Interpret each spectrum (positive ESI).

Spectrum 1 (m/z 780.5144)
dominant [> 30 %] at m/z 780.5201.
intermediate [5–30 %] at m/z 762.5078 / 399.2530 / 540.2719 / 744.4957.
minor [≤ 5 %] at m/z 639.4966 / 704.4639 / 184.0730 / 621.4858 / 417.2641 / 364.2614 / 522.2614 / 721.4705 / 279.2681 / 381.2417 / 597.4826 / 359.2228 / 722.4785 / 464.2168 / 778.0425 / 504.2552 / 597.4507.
Best ion formula, uncertain: C43H75NO9P+. Class: Glycerophospholipids. Retention time: 4.2 min.
Fragment ions: 780.5201: precursor; 762.5078: C43H73NO8P+ (H2O lost); 744.4957: C43H71NO7P+ (2 H2O lost); 722.4785: C40H69NO8P+ (C3H6O lost); 721.4705: C40H68NO8P+•; 704.4639: C40H67NO7P+ (C3H8O2 lost); 540.2719: C27H43NO8P+; 522.2614: C27H41NO7P+; 364.2614: C18H39NO4P+; 359.2228: C22H31O4+; 279.2681: C19H35O+; 184.0730: C5H15NO4P+

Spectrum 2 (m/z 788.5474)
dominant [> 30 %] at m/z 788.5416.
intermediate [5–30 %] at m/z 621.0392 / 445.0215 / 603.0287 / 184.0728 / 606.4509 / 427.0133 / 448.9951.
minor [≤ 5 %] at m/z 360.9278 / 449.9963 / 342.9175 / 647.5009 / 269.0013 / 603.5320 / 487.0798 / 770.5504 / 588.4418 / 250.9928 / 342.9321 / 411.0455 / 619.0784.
The ion is C42H79NO10P+. This scan alone may not settle the call. Retention time: 4.4 min.

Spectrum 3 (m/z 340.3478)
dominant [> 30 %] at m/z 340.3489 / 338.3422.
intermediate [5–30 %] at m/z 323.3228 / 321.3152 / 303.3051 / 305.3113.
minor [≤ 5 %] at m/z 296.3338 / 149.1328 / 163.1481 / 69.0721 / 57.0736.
Precursor loses NH3 to 323.3228, H2O + NH3 to 305.3113. Retention time: 4.5 min.

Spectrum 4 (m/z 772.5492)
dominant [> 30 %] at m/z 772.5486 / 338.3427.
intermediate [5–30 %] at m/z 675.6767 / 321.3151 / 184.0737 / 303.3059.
A weak lead: PC 34:3;O, C42H78NO9P, [M+H]+. This scan alone may not settle the call. Retention time: 4.5 min.
Fragment ions: 772.5486: precursor; 338.3427: C22H44NO+; 321.3151: C22H41O+; 303.3059: C22H39+; 184.0737: C5H15NO4P+

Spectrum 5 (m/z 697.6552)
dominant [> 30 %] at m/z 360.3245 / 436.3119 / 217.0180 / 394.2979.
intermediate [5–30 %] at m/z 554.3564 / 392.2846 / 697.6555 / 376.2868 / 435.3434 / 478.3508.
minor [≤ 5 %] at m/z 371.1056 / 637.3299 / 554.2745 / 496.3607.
The ion is C44H86N2NaO2+. Another ion of the same compound would help confirm this. Much of the strong signal is not assigned to this ion. Retention time: 4.5 min.

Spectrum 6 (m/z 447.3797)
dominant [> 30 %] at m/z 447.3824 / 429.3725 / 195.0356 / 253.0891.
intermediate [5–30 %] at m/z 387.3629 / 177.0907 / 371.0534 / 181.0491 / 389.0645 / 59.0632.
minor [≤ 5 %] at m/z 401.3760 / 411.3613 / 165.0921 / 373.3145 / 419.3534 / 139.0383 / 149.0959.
Ion C29H51O3+, likely [M+H]+ of C29H50O3; structure open. Retention time: 4.7 min.

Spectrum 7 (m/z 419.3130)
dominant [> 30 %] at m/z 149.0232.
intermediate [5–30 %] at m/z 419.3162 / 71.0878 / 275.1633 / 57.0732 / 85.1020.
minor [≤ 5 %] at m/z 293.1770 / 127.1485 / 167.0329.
[M+H]+ of C26H42O4; probably Diisononyl phthalate, CC(C)CCCCCCOC(=O)c1ccccc1C(=O)OCCCCCCC(C)C or a near isomer. Class: Benzene and substituted derivatives. Retention time: 4.8 min.
Fragment ions: 419.3162: precursor; 275.1633: C17H23O3+; 149.0232: C8H5O3+; 85.1020: C6H13+
Possible structures for C26H42O4 [M+H]+ (probability): Diisononyl phthalate, CC(C)CCCCCCOC(=O)c1ccccc1C(=O)OCCCCCCC(C)C, p=0.76; Bis(3,5,5-trimethylhexyl) phthalate, CC(CCOC(=O)c1ccccc1C(=O)OCCC(C)CC(C)(C)C)CC(C)(C)C, p=0.08; other, p=0.16

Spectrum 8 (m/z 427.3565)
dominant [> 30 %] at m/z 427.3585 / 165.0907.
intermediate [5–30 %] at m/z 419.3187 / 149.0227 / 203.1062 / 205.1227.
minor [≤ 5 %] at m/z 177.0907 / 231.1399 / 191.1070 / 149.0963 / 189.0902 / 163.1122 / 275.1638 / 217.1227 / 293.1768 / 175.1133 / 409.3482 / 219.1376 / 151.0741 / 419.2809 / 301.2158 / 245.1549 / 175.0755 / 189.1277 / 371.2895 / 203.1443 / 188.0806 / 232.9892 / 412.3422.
Best ion formula, uncertain: C29H47O2+. Retention time: 4.8 min.
Fragment ions: 427.3585: precursor; 409.3482: C29H45O+ (H2O lost); 219.1376: C14H19O2+; 217.1227: C14H17O2+; 205.1227: C13H17O2+; 203.1062: C13H15O2+; 191.1070: C12H15O2+; 189.0902: C12H13O2+; 177.0907: C11H13O2+; 165.0907: C10H13O2+; 163.1122: C11H15O+; 149.0963: C10H13O+
Possible structures (probability): CC(C)=CCCC(C)=CCCC(C)CCCC1(C)CCc2c(C)c(O)c(C)c(C)c2O1 as [M+H]+, p=0.28; Cc1c(C)c2c(c(C=O)c1O)CCC(C)(CCCC(C)CCCC(C)CCCC(C)C)O2 as [M+H-H2O]+, p=0.04; Cc1c(C)c2c(c(C)c1O)CC(=O)C(C)(CCCC(C)CCCC(C)CCCC(C)C)O2 as [M+H-H2O]+, p=0.04; C=CC(C(C)CCC=C(C)CCCC(C)C)C1(C)CCc2c(C)c(O)c(C)c(C)c2O1 as [M+H]+, p=0.03; other, p=0.61

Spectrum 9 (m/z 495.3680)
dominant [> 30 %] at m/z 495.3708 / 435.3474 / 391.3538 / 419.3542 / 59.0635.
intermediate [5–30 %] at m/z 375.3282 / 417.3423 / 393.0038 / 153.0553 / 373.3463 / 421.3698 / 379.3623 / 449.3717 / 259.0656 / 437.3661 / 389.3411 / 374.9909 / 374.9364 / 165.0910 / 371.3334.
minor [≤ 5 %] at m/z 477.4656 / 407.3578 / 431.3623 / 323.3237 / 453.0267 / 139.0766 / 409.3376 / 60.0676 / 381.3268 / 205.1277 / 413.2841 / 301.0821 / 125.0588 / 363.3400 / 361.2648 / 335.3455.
Precursor loses C2H4O2 to 435.3474, C2H2O3 to 421.3698. Low-mass fragments fit 153.0553 C8H9O3+. Retention time: 4.8 min.

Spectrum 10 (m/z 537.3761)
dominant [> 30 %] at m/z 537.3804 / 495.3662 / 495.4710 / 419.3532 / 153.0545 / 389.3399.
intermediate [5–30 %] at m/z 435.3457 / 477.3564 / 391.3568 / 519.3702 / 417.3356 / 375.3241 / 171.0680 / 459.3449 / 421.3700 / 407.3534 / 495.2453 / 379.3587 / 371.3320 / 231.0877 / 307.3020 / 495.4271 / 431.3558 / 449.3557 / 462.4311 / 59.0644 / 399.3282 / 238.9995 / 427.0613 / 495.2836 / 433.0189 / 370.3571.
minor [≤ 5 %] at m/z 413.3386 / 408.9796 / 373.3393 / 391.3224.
Precursor loses C2H2O to 495.3662, C2H4O2 to 477.3564, C6H10O5 to 375.3241. Retention time: 4.9 min.

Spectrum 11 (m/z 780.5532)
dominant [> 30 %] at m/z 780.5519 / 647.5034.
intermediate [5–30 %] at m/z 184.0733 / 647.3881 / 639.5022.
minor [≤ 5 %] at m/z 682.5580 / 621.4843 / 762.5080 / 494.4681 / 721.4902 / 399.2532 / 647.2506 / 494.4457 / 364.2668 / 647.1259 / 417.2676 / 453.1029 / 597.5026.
Ion C44H79NO8P+, likely [M+H]+ of C44H78NO8P; structure open. Class: Glycerophospholipids. Retention time: 4.9 min.
Fragment ions: 780.5519: precursor; 682.5580: C40H77NO5P+ (C4H2O3 lost); 639.5022: C41H67O5+; 621.4843: C34H70O7P+; 184.0733: C5H15NO4P+

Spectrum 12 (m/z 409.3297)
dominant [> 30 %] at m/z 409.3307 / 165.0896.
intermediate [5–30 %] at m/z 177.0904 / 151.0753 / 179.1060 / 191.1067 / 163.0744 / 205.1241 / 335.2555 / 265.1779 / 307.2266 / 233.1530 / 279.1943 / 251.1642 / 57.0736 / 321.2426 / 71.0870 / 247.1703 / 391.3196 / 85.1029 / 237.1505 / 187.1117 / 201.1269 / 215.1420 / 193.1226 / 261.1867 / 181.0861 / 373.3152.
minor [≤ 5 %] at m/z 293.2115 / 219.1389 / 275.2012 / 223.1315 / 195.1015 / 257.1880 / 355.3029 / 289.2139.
Precursor loses H2O to 391.3196. Retention time: 4.9 min.

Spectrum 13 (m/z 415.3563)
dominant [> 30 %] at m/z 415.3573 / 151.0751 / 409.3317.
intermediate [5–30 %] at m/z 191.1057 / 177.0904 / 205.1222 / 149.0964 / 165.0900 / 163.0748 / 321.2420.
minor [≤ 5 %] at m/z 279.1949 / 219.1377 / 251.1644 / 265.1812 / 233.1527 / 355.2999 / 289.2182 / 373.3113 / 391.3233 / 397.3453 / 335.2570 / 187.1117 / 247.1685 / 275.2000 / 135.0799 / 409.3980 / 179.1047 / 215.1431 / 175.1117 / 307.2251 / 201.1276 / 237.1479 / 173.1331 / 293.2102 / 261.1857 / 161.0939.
Best ion formula, uncertain: C28H47O2+. Retention time: 4.9 min.
Fragment ions: 415.3573: precursor; 397.3453: C28H45O+ (H2O lost); 373.3113: C25H41O2+ (C3H6 lost); 355.2999: C25H39O+ (C3H8O lost); 289.2182: C19H29O2+; 275.2000: C18H27O2+; 247.1685: C16H23O2+; 233.1527: C15H21O2+; 219.1377: C14H19O2+; 215.1431: C15H19O+; 205.1222: C13H17O2+; 191.1057: C12H15O2+; 187.1117: C13H15O+; 177.0904: C11H13O2+; 163.0748: C10H11O2+; 151.0751: C9H11O2+; 149.0964: C10H13O+; 135.0799: C9H11O+

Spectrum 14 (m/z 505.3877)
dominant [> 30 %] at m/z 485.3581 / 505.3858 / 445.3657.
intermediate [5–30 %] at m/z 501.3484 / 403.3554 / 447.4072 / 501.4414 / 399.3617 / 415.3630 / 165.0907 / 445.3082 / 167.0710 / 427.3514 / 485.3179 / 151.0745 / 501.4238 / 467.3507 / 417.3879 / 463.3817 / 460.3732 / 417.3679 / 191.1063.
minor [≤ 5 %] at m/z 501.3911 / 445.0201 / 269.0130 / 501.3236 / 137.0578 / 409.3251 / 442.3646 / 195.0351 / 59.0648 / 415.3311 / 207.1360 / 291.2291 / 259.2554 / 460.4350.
Best ion formula, uncertain: C31H53O5+. Retention time: 4.9 min.

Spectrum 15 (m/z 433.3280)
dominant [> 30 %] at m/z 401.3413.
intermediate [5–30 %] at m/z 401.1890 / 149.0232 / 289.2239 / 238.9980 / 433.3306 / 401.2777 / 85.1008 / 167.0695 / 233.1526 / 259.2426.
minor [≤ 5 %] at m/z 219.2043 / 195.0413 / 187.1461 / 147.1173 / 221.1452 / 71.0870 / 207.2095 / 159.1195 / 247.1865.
Best ion formula, uncertain: C27H45O4+. The call may need more than this one scan. Retention time: 5.0 min.

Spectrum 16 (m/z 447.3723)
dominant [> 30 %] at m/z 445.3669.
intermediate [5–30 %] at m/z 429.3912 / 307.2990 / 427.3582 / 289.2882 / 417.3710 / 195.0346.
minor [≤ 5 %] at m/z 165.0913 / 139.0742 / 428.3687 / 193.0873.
Best ion formula, uncertain: C29H49O3+. What was isolated is the M+2 isotope of that ion. Retention time: 5.1 min.

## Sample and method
Species: Rattus norvegicus
Preparation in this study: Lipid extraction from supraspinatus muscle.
Study design: Rats received bilateral rotator cuff tears of the supraspinatus muscle. Muscle lipidomes were profiled at 0, 10, 30 and 60 days after surgery to follow changes over time.
This injection: setting: right shoulder; time: 60 days after surgery; health: rotator cuff tear; material: supraspinatus muscle
Title: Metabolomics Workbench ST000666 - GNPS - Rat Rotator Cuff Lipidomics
